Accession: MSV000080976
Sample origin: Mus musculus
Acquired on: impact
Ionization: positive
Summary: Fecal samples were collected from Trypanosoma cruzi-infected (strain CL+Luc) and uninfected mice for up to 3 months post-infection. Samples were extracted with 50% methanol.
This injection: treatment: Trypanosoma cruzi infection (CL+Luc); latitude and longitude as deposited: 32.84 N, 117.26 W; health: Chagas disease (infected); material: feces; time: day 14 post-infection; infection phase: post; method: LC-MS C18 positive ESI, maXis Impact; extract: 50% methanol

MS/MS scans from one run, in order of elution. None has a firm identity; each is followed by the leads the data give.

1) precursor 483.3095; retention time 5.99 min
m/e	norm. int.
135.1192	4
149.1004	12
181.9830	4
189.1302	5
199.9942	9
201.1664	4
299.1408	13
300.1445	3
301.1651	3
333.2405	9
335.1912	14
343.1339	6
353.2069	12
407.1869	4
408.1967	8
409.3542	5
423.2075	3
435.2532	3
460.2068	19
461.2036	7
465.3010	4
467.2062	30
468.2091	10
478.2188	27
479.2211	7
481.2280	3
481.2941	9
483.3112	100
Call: Precursor loses H2O to 465.3010. Low-mass fragments fit 135.1192 C10H15+.

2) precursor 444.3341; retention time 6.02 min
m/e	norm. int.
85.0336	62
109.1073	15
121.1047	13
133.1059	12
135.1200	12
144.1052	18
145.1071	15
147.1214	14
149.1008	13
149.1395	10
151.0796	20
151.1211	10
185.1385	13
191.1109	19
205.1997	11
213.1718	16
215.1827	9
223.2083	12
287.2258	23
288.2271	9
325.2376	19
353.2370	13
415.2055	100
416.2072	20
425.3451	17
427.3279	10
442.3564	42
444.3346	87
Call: Tentative composition C24H46NO6+.

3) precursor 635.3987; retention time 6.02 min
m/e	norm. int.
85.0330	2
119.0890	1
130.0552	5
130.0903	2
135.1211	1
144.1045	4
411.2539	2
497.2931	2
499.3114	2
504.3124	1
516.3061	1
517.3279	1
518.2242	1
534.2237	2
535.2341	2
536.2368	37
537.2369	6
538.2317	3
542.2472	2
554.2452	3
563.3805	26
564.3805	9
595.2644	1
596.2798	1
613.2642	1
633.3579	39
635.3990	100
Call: Tentative composition C30H60NaO12+. This ion alone may not settle the call.

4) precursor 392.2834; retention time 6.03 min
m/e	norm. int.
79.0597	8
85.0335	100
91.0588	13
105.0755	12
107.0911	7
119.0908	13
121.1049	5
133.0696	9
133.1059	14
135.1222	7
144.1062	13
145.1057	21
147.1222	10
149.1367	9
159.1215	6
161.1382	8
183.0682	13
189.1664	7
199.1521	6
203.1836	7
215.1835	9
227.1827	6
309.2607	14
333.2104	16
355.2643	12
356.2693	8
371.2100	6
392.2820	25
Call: Tentative composition C23H38NO4+. A better scan would help confirm this. Much of the strong signal is not assigned to this ion.

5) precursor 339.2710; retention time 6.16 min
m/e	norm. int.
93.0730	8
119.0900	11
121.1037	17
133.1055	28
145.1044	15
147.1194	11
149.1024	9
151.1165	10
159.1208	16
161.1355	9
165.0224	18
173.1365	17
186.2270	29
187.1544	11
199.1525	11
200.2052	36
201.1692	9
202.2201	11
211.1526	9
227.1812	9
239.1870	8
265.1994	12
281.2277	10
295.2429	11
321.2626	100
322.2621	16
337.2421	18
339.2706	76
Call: The ion is C24H35O+. A better scan would help confirm this. Much of the strong signal is not assigned to this ion.

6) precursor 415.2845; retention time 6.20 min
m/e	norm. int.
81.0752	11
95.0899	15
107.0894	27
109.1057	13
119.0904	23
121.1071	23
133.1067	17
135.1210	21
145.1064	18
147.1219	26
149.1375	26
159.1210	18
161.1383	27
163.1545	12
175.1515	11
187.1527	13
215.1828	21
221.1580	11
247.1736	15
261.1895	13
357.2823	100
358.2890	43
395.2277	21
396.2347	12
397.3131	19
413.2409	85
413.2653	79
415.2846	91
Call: The ion is C24H40NaO4+. A better scan would help confirm this. Much of the strong signal is not assigned to this ion.

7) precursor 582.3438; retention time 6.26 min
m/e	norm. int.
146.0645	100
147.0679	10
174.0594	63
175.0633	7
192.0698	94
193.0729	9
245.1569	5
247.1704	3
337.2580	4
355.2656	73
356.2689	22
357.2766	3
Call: The ion is C34H48NO7+. A better scan would help confirm this.

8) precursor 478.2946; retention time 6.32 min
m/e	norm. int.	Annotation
91.0585	3
95.0877	3
109.1064	5
121.1041	4
149.1016	9
184.0768	15	C12H10NO+
240.1042	5	C15H14NO2+
306.2824	100	C20H36NO+ (loss of C3H9O6P)
307.2850	28
335.1905	4
337.2142	8	C16H34O5P+ (loss of C7H11NO2)
337.2768	22	C21H37O3+ (loss of C2H8NO4P)
338.2780	8
413.2372	9
431.2497	14
432.2529	4
437.2651	4	C21H42O7P+ (loss of C2H3N)
439.2803	12	C21H44O7P+ (loss of C2HN)
439.7817	8
449.2623	19
450.2669	5
467.2688	10
475.2932	23
475.7884	18
476.2914	9
476.3302	6
Call: Tentative composition C23H45NO7P+. Likely class: Glycerophospholipids. Confidence 0.79.

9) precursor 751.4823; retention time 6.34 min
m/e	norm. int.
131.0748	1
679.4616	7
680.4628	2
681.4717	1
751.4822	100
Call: Tentative composition C36H72NaO14+. This ion alone may not settle the call. Confidence 0.80.

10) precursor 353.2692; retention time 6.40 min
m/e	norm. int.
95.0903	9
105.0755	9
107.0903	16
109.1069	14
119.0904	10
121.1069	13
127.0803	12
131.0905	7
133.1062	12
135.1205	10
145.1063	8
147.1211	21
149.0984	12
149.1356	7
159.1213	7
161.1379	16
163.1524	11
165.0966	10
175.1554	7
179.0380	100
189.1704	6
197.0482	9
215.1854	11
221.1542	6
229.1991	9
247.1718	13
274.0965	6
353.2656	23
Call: Tentative composition C21H37O4+. A better scan would help confirm this. Much of the strong signal is not assigned to this ion.

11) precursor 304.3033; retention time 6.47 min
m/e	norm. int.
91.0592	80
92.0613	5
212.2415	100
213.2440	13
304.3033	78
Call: The ion is C21H38N+. A better scan would help confirm this. Much of the strong signal is not assigned to this ion.

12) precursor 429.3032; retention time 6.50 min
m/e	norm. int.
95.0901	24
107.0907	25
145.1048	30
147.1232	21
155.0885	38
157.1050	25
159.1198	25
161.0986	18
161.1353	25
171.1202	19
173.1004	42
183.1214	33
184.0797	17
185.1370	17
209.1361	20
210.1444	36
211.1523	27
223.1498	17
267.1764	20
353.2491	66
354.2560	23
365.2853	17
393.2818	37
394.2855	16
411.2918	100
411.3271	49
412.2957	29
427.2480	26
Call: Tentative composition C27H41O4+. A better scan would help confirm this. Much of the strong signal is not assigned to this ion.

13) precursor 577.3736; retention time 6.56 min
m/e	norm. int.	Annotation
97.0691	10
109.0696	15
113.0276	5
123.0846	5
133.1027	4
141.0225	42
147.1217	4
149.0990	4
159.0335	11
159.1223	3
161.1372	4
195.0058	4
203.1481	5
229.1624	6
243.1779	4
253.2011	5
257.1937	25	C18H25O+
258.1957	5
271.2078	13	C19H27O+
299.2423	8
314.2761	4
365.3252	11	C27H41+
366.3204	3
383.3341	100	C27H43O+ (loss of C6H10O7)
384.3367	31
385.3401	5
401.3457	22	C27H45O2+ (loss of C6H8O6)
402.3486	8
Call: Ion C33H53O8+, likely [M+H]+ of C33H52O8; structure open. Likely class: Steroids and steroid derivatives. Confidence 0.87.

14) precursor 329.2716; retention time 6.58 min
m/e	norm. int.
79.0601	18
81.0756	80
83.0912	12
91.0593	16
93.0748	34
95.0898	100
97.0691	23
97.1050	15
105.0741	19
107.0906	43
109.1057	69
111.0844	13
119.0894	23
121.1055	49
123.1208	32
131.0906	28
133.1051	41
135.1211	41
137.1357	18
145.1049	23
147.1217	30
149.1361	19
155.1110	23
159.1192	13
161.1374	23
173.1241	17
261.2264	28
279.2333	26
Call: The ion is C19H37O4+. Much of the strong signal is not assigned to this ion.

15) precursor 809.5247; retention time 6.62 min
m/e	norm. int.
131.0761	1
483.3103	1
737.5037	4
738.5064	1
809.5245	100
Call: Ion C39H78NaO15+, likely [M+Na]+ of C39H78O15; structure open. This ion alone may not settle the call. Confidence 0.71.

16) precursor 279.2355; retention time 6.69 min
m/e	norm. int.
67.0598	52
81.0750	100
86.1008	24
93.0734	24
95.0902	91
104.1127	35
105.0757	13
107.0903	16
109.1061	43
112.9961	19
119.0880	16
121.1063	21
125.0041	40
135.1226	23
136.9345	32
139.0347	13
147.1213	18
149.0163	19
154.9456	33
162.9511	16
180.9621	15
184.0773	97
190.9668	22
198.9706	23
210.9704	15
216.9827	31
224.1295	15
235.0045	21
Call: Tentative composition C18H31O2+. A better scan would help confirm this. Much of the strong signal is not assigned to this ion.

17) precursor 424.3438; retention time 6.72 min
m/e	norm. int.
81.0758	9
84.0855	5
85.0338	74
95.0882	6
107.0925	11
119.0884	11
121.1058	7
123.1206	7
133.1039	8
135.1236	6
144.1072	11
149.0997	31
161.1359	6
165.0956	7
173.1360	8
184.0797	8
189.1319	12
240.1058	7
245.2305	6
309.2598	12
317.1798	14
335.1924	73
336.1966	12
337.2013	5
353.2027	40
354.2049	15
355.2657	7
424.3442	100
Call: Tentative composition C25H46NO4+. Much of the strong signal is not assigned to this ion.

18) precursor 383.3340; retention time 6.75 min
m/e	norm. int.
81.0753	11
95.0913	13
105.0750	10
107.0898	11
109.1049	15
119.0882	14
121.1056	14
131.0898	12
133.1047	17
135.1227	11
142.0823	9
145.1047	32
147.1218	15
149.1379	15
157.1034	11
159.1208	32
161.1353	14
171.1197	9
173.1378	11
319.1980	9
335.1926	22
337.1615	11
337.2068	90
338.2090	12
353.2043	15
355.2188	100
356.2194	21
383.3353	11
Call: Tentative composition C27H43O+. A better scan would help confirm this. Much of the strong signal is not assigned to this ion.

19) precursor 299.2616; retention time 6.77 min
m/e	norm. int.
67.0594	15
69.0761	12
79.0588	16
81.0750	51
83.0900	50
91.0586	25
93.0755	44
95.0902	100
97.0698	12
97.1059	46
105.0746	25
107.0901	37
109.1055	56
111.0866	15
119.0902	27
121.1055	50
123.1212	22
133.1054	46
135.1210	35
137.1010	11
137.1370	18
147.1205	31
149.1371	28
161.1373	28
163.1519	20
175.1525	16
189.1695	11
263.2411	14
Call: The ion is C18H35O3+. A better scan would help confirm this. Much of the strong signal is not assigned to this ion.
